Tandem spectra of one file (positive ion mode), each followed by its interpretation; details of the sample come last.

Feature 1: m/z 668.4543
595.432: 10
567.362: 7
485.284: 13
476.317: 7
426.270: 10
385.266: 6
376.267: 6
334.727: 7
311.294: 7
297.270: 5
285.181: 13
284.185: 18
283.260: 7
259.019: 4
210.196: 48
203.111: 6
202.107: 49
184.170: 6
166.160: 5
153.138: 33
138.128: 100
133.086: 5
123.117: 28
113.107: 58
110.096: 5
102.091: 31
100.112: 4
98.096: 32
By mass alone: 153.138 C9H17N2+, 138.128 C9H16N+, 123.117 C9H15+, 113.107 C6H13N2+, 98.096 C6H12N+. Formula: undetermined. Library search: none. tR 28.1 min.

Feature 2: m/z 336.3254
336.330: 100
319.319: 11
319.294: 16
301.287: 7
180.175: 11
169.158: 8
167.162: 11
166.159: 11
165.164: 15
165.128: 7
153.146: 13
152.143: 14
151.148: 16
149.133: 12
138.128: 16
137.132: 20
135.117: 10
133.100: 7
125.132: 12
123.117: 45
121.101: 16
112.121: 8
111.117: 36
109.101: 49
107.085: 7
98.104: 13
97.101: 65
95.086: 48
Tentative formulas, best first: C22H42NO+ (80% of fragment height). If right, neutral C22H41NO, [M+H]+. Under C22H42NO+: peaks explained: 301.287 C22H37+, 180.175 C12H22N+, 169.158 C11H21O+, 166.159 C11H20N+, 165.164 C12H21+, 165.128 C11H17O+, 152.143 C10H18N+, 151.148 C11H19+, 149.133 C11H17+, 138.128 C9H16N+, 137.132 C10H17+, 135.117 C10H15+, 133.100 C10H13+, 125.132 C9H17+, 123.117 C9H15+, 121.101 C9H13+, 111.117 C8H15+, 109.101 C8H13+, 107.085 C8H11+, 97.101 C7H13+, 95.086 C7H11+. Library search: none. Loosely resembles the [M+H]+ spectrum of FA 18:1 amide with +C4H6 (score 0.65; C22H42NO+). tR 29.1 min.

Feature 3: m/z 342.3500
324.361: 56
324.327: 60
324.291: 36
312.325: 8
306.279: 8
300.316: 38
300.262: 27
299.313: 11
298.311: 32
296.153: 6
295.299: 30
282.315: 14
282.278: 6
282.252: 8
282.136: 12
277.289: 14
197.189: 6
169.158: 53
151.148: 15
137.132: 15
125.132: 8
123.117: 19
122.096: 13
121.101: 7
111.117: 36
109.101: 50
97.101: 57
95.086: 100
By mass alone: 137.132 C10H17+, 125.132 C9H17+, 123.117 C9H15+, 122.096 C8H12N+, 121.101 C9H13+, 111.117 C8H15+, 109.101 C8H13+, 97.101 C7H13+, 95.086 C7H11+. Formula: undetermined. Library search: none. tR 29.2 min.

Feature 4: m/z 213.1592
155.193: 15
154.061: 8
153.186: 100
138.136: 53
Ion formula probably C11H21N2O2+. Much of the strong signal is not assigned to this ion. tR 28.8 min.

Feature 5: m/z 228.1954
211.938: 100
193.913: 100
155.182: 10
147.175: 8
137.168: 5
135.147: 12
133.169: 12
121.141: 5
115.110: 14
The ion is C13H26NO2+. Much of the strong signal is not assigned to this ion. tR 29.1 min.

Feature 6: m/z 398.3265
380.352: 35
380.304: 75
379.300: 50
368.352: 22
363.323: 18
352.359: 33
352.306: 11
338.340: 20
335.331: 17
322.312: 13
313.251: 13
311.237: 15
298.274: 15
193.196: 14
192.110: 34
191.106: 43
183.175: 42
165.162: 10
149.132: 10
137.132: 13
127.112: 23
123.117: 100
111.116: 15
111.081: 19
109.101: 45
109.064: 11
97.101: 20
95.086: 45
By mass alone: 149.132 C11H17+, 137.132 C10H17+, 127.112 C8H15O+, 123.117 C9H15+, 111.116 C8H15+, 111.081 C7H11O+, 109.101 C8H13+, 97.101 C7H13+, 95.086 C7H11+. Formula: undetermined. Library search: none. tR 27.9 min.

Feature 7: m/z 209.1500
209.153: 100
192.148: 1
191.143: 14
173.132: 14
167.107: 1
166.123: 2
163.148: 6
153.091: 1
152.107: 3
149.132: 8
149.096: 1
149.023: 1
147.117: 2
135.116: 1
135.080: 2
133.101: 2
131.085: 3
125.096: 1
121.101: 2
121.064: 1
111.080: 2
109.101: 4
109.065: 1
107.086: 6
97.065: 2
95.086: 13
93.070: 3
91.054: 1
By mass alone: 135.116 C10H15+. Formula: undetermined. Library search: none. tR 27.5 min.

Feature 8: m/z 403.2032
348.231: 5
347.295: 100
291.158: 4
Ion formula probably C23H32O4P+. This scan alone may not settle the call. Much of the strong signal is not assigned to this ion. tR 28.0 min.

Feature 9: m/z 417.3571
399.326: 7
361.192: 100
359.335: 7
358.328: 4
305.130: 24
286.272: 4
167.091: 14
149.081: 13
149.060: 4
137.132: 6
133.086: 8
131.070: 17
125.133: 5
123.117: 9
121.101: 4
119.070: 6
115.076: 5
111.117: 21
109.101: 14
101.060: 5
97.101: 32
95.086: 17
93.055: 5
Ion formula probably C24H49O5+. tR 28.5 min.
Peak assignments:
- 93.055 C3H9O3+
- 95.086 C7H11+
- 97.101 C7H13+
- 101.060 C5H9O2+
- 109.101 C8H13+
- 111.117 C8H15+
- 115.076 C6H11O2+
- 119.070 C5H11O3+
- 121.101 C9H13+
- 123.117 C9H15+
- 125.133 C9H17+
- 131.070 C6H11O3+
- 137.132 C10H17+
- 149.081 C6H13O4+
- 167.091 C6H15O5+
Chance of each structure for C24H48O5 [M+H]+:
- 0.44 CCCCCCCCC=CCCCCCCCCOCC(O)COCC(O)CO
- 0.56 other

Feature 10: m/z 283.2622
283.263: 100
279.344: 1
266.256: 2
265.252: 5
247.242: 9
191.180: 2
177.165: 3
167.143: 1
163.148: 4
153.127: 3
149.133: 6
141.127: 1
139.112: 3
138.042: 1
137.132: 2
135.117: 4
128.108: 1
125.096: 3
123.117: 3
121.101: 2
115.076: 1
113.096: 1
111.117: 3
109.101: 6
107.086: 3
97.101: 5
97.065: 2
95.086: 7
C18H35O2+; most likely C18H34O2 as [M+H]+. No structure assigned. tR 27.5 min.
Peak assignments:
- 95.086 C7H11+
- 97.065 C6H9O+
- 97.101 C7H13+
- 107.086 C8H11+
- 109.101 C8H13+
- 111.117 C8H15+
- 113.096 C7H13O+
- 115.076 C6H11O2+
- 121.101 C9H13+
- 123.117 C9H15+
- 125.096 C8H13O+
- 135.117 C10H15+
- 137.132 C10H17+
- 139.112 C9H15O+
- 141.127 C9H17O+
- 149.133 C11H17+
- 153.127 C10H17O+
- 167.143 C11H19O+
- 247.242 C18H31+
- 265.252 C18H33O+
- 283.263 C18H35O2+ precursor

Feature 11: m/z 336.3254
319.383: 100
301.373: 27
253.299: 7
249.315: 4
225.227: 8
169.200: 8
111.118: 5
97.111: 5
The ion is C22H42NO+. This scan alone may not settle the call. Much of the strong signal is not assigned to this ion. tR 29.1 min.

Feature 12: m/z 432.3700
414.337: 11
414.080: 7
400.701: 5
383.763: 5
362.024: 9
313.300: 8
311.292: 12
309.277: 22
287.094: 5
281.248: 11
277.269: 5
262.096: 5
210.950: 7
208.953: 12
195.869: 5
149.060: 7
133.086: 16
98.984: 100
Ion formula probably C24H50NO5+. This scan alone may not settle the call. tR 28.6 min.

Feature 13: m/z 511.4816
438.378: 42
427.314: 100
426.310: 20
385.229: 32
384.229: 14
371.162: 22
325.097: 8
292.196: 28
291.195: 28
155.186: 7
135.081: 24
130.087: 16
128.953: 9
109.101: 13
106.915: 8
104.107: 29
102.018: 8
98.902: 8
By mass alone: 135.081 C9H11O+, 130.087 C6H12NO2+, 109.101 C8H13+, 104.107 C5H14NO+, 102.018 C3H4NO3+. Possible markers: 104.107 (choline). Formula: undetermined. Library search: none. tR 28.8 min.

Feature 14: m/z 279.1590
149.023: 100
Tentatively Dibutyl phthalate, CCCCOC(=O)c1ccccc1C(=O)OCCCC or a related isomer (C16H22O4, [M+H]+). Likely class: Benzene and substituted derivatives. tR 28.1 min.
Peak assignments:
- 149.023 C8H5O3+
Chance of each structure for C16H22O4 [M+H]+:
- 0.52 Dibutyl phthalate, CCCCOC(=O)c1ccccc1C(=O)OCCCC
- 0.07 Diisobutyl phthalate, CC(C)COC(=O)c1ccccc1C(=O)OCC(C)C
- 0.05 MEHP, CCCCC(CC)COC(=O)c1ccccc1C(=O)O
- 0.36 other

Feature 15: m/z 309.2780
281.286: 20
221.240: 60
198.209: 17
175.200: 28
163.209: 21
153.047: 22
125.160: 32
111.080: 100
C20H37O2+; most likely C20H36O2 as [M+H]+. No structure assigned. Much of the strong signal is not assigned to this ion. tR 28.7 min.

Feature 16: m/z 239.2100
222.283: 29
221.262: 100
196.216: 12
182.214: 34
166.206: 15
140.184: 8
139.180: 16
The ion is C14H27N2O+. This scan alone may not settle the call. Much of the strong signal is not assigned to this ion. tR 28.1 min.

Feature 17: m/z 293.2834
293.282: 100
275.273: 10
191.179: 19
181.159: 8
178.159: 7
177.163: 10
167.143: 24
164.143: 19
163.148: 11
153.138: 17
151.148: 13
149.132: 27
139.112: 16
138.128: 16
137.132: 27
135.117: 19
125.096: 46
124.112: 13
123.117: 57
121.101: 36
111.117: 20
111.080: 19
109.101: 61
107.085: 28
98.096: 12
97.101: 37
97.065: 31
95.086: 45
Losses from the precursor: H2O to 275.273. By mass alone: 163.148 C12H19+, 151.148 C11H19+, 149.132 C11H17+, 137.132 C10H17+, 135.117 C10H15+, 123.117 C9H15+, 121.101 C9H13+, 111.117 C8H15+, 109.101 C8H13+, 107.085 C8H11+, 97.101 C7H13+, 95.086 C7H11+. Formula: undetermined. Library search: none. tR 28.4 min.

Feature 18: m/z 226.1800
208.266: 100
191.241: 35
The ion is C13H24NO2+. This scan alone may not settle the call. Much of the strong signal is not assigned to this ion. tR 29.2 min.

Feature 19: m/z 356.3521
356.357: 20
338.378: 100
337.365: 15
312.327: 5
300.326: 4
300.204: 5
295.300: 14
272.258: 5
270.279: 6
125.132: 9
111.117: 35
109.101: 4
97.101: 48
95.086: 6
Ion formula probably C22H46NO2+. This scan alone may not settle the call. tR 28.9 min.

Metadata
Sample origin: Homo sapiens
Acquired on: LTQ Orbitrap Velos
Preparation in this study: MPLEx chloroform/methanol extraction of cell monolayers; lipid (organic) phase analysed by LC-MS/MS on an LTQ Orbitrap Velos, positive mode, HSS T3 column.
Time: 12 h
Method: lipidomics LC-MS/MS positive mode, HSS T3 column, LTQ Orbitrap Velos
Treatment: icMERS-CoV infection
Material: primary human airway epithelial cells
Study: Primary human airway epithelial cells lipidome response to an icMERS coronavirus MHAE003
